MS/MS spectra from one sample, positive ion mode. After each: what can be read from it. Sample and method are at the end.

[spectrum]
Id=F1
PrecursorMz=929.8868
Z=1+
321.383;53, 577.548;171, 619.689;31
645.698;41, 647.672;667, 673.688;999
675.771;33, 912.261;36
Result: Ion formula probably C61H117O5+. A better scan would help confirm this. Retention 4455 s.

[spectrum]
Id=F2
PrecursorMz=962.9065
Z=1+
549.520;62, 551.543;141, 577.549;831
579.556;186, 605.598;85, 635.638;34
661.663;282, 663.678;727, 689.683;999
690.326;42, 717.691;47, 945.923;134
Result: Ion formula probably C61H120NO6+. A better scan would help confirm this. Retention 4432 s.

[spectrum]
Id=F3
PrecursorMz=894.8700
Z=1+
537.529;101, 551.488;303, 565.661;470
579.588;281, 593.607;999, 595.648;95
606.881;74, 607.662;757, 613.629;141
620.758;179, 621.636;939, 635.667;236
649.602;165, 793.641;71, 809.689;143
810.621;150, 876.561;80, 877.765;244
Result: Ion formula probably C57H114NO5+. The selected precursor is its M+2 isotope peak. Retention 4412 s.

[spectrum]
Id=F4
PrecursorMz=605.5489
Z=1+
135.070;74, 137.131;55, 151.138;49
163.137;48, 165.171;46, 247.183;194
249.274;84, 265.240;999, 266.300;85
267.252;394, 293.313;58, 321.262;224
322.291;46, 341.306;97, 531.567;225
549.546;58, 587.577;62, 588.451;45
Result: Ion formula probably C39H73O4+. Much of the strong signal is not assigned to this ion. Retention 4448 s.

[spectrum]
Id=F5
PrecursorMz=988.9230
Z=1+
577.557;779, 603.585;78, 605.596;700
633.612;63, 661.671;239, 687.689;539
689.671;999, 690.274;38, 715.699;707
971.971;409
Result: Ion formula probably C63H122NO6+. Confidence 0.79. Retention 4401 s.
Peak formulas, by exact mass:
- 715.699 = C48H91O3+
- 577.557 = C38H73O3+

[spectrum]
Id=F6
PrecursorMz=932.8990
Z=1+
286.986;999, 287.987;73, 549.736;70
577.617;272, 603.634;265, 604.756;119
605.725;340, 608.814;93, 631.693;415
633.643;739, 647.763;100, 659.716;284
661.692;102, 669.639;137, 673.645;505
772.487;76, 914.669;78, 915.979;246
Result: Ion formula probably C60H118NO5+. Retention 4429 s.

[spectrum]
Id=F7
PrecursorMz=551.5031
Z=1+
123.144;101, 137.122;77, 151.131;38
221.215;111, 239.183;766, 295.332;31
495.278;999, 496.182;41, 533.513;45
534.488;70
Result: The ion is C35H67O4+. A better scan would help confirm this. Retention 4404 s.

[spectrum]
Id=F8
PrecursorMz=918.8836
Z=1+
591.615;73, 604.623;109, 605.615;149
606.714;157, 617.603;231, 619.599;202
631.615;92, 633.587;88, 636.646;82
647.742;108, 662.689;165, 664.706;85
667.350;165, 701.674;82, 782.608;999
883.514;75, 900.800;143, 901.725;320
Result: Ion formula probably C59H116NO5+. Retention 4381 s.

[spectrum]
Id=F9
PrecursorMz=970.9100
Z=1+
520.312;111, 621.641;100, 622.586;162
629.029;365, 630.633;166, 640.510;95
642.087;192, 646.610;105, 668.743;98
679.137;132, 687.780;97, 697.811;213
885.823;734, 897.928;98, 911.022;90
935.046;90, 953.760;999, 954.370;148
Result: Ion formula probably C63H120NO5+. A better scan would help confirm this. Retention 4406 s.

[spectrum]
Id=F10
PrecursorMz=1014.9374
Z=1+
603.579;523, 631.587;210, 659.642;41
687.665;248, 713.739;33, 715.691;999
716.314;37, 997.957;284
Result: Ion formula probably C65H124NO6+. Retention 4393 s.
Peak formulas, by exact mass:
- 715.691 = C48H91O3+
- 687.665 = C46H87O3+
- 631.587 = C38H79O6+

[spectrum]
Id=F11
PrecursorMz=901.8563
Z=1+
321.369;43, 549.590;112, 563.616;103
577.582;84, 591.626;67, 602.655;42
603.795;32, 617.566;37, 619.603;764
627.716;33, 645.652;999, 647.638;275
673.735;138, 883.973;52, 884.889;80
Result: Ion formula probably C59H113O5+. Retention 4398 s.
Peak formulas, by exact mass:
- 645.652 = C44H85O2+
- 619.603 = C41H79O3+

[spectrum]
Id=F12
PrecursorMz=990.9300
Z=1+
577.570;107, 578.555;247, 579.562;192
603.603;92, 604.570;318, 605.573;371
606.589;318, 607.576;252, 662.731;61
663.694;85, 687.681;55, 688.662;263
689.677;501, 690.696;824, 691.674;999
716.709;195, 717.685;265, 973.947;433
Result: Ion formula probably C63H122NO6+. The selected precursor is its M+2 isotope peak. Retention 4414 s.

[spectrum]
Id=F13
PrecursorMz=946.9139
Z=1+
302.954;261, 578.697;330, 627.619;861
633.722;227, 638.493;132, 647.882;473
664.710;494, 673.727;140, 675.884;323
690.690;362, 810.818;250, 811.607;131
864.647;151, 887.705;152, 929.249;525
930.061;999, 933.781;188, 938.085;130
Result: Ion formula probably C61H120NO5+. A better scan would help confirm this. Retention 4442 s.

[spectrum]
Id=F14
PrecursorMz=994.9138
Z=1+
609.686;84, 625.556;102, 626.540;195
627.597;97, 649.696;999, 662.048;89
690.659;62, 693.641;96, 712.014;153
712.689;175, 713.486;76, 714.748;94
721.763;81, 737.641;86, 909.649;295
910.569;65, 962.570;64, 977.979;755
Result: Ion formula probably C63H121NNaO5+. Another ion of the same compound would help confirm this. Retention 4446 s.

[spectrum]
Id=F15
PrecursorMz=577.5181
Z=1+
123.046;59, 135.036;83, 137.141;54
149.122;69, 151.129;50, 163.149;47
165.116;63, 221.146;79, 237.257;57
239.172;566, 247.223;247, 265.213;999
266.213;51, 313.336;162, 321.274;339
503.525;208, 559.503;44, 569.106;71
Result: Ion formula probably C37H69O4+. A better scan would help confirm this. Much of the strong signal is not assigned to this ion. Retention 4437 s.

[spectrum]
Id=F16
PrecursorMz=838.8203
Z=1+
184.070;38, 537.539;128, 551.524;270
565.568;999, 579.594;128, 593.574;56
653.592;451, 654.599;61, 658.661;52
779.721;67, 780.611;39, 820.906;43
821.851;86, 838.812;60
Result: Ion formula probably C53H108NO5+. Retention 4390 s.

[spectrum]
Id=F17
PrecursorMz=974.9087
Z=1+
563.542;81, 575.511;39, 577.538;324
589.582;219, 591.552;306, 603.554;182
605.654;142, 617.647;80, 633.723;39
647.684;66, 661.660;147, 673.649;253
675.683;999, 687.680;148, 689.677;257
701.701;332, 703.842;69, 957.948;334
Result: Ion formula probably C62H120NO6+. Retention 4386 s.

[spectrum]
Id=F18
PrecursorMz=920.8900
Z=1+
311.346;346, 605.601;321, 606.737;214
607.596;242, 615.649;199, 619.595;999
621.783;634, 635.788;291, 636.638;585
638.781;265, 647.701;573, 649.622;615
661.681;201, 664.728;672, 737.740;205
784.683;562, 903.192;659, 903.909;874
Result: Ion formula probably C59H116NO5+. The selected precursor is its M+2 isotope peak. Retention 4388 s.

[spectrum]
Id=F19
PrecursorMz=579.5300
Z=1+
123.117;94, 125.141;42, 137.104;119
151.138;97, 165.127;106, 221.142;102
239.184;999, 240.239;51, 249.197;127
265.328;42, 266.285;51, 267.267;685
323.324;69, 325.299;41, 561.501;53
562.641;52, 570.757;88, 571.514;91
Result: Ion formula probably C37H71O4+. A better scan would help confirm this. Retention 4395 s.

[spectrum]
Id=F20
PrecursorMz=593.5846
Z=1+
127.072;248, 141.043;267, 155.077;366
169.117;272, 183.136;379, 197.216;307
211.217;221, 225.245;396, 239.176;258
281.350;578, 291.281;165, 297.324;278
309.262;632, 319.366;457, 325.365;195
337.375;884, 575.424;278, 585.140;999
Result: Ion formula probably C39H77O3+. A better scan would help confirm this. Much of the strong signal is not assigned to this ion. Retention 4421 s.

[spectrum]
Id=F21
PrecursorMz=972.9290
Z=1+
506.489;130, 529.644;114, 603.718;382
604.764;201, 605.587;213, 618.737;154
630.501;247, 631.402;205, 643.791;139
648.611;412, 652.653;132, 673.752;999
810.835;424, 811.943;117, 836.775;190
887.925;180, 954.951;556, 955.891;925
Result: Ion formula probably C63H122NO5+. Retention 4435 s.

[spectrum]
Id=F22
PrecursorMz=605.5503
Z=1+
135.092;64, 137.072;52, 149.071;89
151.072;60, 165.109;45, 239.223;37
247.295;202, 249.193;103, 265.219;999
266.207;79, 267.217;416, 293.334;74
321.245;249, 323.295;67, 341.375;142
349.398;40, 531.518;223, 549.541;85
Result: Ion formula probably C39H73O4+. A better scan would help confirm this. Retention 4382 s.

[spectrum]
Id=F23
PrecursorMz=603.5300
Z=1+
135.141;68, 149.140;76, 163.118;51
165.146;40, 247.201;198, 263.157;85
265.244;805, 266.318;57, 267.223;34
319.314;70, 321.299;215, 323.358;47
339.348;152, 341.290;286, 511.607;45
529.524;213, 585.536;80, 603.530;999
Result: The ion is C39H71O4+. A better scan would help confirm this. Much of the strong signal is not assigned to this ion. Retention 4409 s.

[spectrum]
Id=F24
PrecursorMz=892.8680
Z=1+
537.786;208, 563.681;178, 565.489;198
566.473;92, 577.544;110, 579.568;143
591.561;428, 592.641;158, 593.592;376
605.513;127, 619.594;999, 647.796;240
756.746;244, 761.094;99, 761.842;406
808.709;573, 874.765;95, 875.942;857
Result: Ion formula probably C57H114NO5+. Retention 4402 s.

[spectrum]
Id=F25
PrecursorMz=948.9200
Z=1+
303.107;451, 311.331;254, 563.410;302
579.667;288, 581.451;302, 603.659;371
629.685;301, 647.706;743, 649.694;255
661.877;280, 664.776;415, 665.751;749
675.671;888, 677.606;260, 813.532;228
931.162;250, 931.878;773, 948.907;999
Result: Ion formula probably C61H120NO5+. The selected precursor is its M+2 isotope peak. Retention 4449 s.

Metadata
Sample origin: Homo sapiens
Instrument: LTQ Orbitrap Velos
Preparation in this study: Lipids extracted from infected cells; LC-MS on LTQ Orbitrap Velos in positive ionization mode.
Dose: MOI 5
Method: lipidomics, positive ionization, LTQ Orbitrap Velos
Time: 36 h post-infection
Treatment: icSARS-CoV delta ORF6 mutant infection
Strain: 2B4
Material: cells
Study: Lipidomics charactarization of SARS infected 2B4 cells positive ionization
